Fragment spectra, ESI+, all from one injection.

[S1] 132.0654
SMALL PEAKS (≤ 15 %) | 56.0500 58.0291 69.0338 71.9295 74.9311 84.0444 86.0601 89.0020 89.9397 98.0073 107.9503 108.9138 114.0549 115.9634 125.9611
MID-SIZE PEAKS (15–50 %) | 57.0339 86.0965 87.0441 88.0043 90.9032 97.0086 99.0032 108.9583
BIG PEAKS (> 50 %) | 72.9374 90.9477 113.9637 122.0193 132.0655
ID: Best ion formula, uncertain: C5H10NO3+. Some main peaks are unassigned, so the spectrum may be mixed. Retention 0.1 min.

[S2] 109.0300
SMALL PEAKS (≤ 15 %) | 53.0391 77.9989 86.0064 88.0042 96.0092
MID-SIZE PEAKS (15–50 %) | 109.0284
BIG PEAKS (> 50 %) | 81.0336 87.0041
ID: C6H5O2+; most likely C6H4O2 as [M+H]+. No structure assigned. Some main peaks are unassigned, so the spectrum may be mixed. Retention 0.1 min.

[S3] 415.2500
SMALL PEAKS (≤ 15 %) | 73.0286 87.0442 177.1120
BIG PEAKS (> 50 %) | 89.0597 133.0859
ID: Low-mass fragments fit 89.0597 C4H9O2+, 87.0442 C4H7O2+, 73.0286 C3H5O2+. Commonly read as 89.0597 (polyethylene glycol unit), though other structures fit. Tentative formulas, best first: C22H39O5S+ (score 0.41, explains 82%). Retention 0.2 min.

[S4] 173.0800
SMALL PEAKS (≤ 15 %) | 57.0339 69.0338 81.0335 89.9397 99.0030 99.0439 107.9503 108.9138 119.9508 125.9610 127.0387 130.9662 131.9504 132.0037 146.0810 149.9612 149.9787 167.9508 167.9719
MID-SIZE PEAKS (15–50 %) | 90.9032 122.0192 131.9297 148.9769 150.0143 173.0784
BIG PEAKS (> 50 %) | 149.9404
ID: Best ion formula, uncertain: C8H13O4+. The call may need more than this one scan. Some main peaks are unassigned, so the spectrum may be mixed. Retention 0.2 min.

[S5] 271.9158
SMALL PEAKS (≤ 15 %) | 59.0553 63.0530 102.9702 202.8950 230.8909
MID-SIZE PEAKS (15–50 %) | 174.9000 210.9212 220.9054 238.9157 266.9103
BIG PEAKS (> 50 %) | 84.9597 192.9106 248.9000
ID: Reads as inorganic or metal-containing ion. (p = 0.80). Retention 0.2 min.

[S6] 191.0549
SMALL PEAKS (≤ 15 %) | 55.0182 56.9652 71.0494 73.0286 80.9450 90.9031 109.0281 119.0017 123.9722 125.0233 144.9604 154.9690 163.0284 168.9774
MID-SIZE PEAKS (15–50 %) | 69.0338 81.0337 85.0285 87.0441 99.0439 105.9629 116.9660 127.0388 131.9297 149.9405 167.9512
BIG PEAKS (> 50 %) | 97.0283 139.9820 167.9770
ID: The ion is C7H11O6+. Some main peaks are unassigned, so the spectrum may be mixed. Retention 0.2 min.

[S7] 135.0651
SMALL PEAKS (≤ 15 %) | 55.9348 56.0500 56.9652 59.0498 72.9374 73.0652 [C4H9O+ (CH2O3 lost)] 74.9313 74.9378 76.9281 76.9329 84.9598 86.0603 90.9475 91.0541 97.0078 104.0706 107.0491 107.0856 107.9506 115.9639 117.9905 118.0863 125.9612 128.0193 135.0663 [C5H11O4+ precursor]
MID-SIZE PEAKS (15–50 %) | 57.0340 [C3H5O+ (C2H6O3 lost)] 116.0707
BIG PEAKS (> 50 %) | 73.0286 [C3H5O2+ (C2H6O2 lost)]
ID: C5H11O4+; most likely C5H10O4 as [M+H]+. No structure assigned. (p = 0.77). Retention 0.2 min.

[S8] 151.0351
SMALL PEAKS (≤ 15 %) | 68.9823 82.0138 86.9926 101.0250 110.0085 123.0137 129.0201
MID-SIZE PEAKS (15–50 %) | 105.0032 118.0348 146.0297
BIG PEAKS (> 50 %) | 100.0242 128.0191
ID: Probably not a sample metabolite as such: magnesium adduct ion, MgC5H7N2O2+. (p = 0.79). Retention 0.2 min.

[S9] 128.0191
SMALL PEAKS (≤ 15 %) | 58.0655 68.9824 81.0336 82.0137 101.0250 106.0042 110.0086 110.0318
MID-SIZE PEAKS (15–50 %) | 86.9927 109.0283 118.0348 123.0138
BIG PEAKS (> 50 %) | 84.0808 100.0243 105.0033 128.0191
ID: Probably not a sample metabolite as such: magnesium adduct ion, MgC3H6NO3+. (p = 0.73). Retention 0.2 min.

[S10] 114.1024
SMALL PEAKS (≤ 15 %) | 60.0560 70.0656 [C4H8N+ (CH4N2 lost)] 71.0686 80.0345 95.0601 96.0637 97.0760 [C5H9N2+ (NH3 lost)] 98.0602 100.0243
MID-SIZE PEAKS (15–50 %) | 55.0547 [C4H7+ (CH5N3 lost)] 72.0559 72.0810 [C4H10N+ (CH2N2 lost)]
BIG PEAKS (> 50 %) | 71.0294 114.1026 [C5H12N3+ precursor]
ID: C5H12N3+; most likely C5H11N3 as [M+H]+. No structure assigned. (p = 0.90). Retention 0.3 min.
Ranked candidates for C5H11N3 [M+H]+: 2-but-3-enylguanidine, C=CCCN=C(N)N, p=0.42; none of these, p=0.58

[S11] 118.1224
SMALL PEAKS (≤ 15 %) | 55.0547 [C4H7+ (C2H9NO lost)] 58.0653 [C3H8N+ (C3H8O lost)] 59.0496 [C3H7O+ (C3H9N lost)] 59.0733 72.0810 [C4H10N+ (C2H6O lost)]
MID-SIZE PEAKS (15–50 %) | 60.0812 [C3H10N+ (C3H6O lost)]
BIG PEAKS (> 50 %) | 118.1225 [C6H16NO+ precursor]
ID: C6H16NO+; most likely C6H16NO as [M]+. No structure assigned. Class: Organonitrogen compounds. (p = 0.84). Retention 0.3 min.
Ranked candidates for C6H16NO [M]+: 2-methylcholine, CC(O)C[N+](C)(C)C, p=0.44; 3-hydroxypropyl(trimethyl)azanium, C[N+](C)(C)CCCO, p=0.26; none of these, p=0.30

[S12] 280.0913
SMALL PEAKS (≤ 15 %) | 86.0964 [C5H12N+ (C3H8NaO6P lost)] 96.9217 162.0504 164.0292 222.8783
MID-SIZE PEAKS (15–50 %) | 164.9200 164.9304 280.0914 [C8H20NNaO6P+ precursor]
BIG PEAKS (> 50 %) | 104.1069 [C5H14NO+ choline] 221.0185 [C5H11NaO6P+ (piece *CCOP(=O)([O-])OCC(O)CO)]
ID: Likely Glycero-3-phosphocholine, C[N+](C)(C)CCOP(=O)([O-])OCC(O)CO (C8H20NO6P, [M+Na]+). Class: Glycerophospholipids. A better scan would help confirm this. (p = 0.78). Retention 0.3 min.
Ranked candidates for C8H20NO6P [M+Na]+: Glycero-3-phosphocholine, C[N+](C)(C)CCOP(=O)([O-])OCC(O)CO, p=0.78; none of these, p=0.22

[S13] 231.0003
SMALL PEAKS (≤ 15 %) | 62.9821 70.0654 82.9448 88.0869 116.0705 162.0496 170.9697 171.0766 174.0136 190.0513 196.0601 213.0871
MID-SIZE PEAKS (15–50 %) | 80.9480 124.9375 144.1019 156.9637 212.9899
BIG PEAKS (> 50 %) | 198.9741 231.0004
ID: Mass differences fit H2O to 212.9899, CH4O to 198.9741. Retention 0.3 min.

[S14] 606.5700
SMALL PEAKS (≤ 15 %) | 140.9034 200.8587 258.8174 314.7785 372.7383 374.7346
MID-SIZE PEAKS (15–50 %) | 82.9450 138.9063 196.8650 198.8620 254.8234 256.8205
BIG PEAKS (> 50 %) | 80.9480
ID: Reads as inorganic or metal-containing ion. (p = 0.80). Retention 0.3 min.

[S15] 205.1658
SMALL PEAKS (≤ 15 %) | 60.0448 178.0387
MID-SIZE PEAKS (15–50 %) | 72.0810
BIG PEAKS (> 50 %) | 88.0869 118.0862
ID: Low-mass fragments fit 118.0862 C5H12NO2+, 88.0869 C3H10N3+, 72.0810 C4H10N+. Tentative formulas, best first: C8H21N4O2+ (score 0.41, explains 74%). Retention 0.3 min.

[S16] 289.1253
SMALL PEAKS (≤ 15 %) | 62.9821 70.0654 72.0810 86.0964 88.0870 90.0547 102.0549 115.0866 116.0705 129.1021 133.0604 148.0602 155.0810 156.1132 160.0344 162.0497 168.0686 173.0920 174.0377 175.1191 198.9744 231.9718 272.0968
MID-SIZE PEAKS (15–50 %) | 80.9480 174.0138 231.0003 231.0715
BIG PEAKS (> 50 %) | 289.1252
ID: Low-mass fragments fit 173.0920 C7H13N2O3+, 116.0705 C5H10NO2+, 115.0866 C5H11N2O+, 102.0549 C4H8NO2+, 90.0547 C3H8NO2+, 88.0870 C3H10N3+, 86.0964 C5H12N+, 72.0810 C4H10N+, 70.0654 C4H8N+. Commonly read as 86.0964 (leucine or isoleucine immonium), 70.0654 (proline immonium), though other structures fit. Retention 0.3 min.

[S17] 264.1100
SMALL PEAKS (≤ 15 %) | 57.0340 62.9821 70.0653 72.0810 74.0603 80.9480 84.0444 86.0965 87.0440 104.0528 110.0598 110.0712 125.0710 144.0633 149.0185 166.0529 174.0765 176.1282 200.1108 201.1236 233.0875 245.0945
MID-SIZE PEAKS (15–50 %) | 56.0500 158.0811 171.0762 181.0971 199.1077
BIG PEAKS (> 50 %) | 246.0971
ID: Low-mass fragments fit 171.0762 C7H11N2O3+, 158.0811 C7H12NO3+, 125.0710 C6H9N2O+, 110.0712 C5H8N3+, 87.0440 C4H7O2+, 86.0965 C5H12N+, 84.0444 C4H6NO+, 74.0603 C3H8NO+, 72.0810 C4H10N+, 70.0653 C4H8N+, 57.0340 C3H5O+, 56.0500 C3H6N+. Retention 0.4 min.

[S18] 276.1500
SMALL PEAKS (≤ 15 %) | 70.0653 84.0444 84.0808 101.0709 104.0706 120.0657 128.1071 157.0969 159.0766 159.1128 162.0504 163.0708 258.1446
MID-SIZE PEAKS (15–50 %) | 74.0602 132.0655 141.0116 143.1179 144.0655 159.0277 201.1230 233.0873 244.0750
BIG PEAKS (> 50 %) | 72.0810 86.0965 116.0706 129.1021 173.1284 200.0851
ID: Low-mass fragments fit 159.1128 C7H15N2O2+, 143.1179 C7H15N2O+, 101.0709 C4H9N2O+, 86.0965 C5H12N+, 84.0808 C5H10N+, 74.0602 C3H8NO+, 72.0810 C4H10N+, 70.0653 C4H8N+. Commonly read as 86.0965 (leucine or isoleucine immonium), though other structures fit. Retention 0.4 min.

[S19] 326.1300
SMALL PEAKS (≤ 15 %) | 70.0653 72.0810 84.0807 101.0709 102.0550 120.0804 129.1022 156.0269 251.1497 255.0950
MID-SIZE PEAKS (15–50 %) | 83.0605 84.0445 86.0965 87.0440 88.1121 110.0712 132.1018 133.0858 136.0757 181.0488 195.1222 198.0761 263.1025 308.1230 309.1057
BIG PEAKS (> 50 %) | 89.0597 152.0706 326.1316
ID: Low-mass fragments fit 136.0757 C8H10NO+, 120.0804 C8H10N+, 110.0712 C5H8N3+, 102.0550 C4H8NO2+, 101.0709 C4H9N2O+, 89.0597 C4H9O2+, 88.1121 C5H14N+, 87.0440 C4H7O2+, 86.0965 C5H12N+, 84.0807 C5H10N+, 84.0445 C4H6NO+, 83.0605 C4H7N2+, 72.0810 C4H10N+, 70.0653 C4H8N+. Commonly read as 136.0757 (tyrosine immonium), 110.0712 (histidine immonium), 89.0597 (polyethylene glycol unit), though other structures fit. Tentative formulas, best first: C12H21N3NaO6+ (score 0.26, explains 96%). Retention 0.4 min.

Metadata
Source given for the study: environmental samples
Mass spectrometer: Q Exactive
Preparation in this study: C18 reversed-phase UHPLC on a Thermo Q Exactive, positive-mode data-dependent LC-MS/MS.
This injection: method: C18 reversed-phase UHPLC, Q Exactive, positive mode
Dataset: EMP 500 Metabolomics
Repository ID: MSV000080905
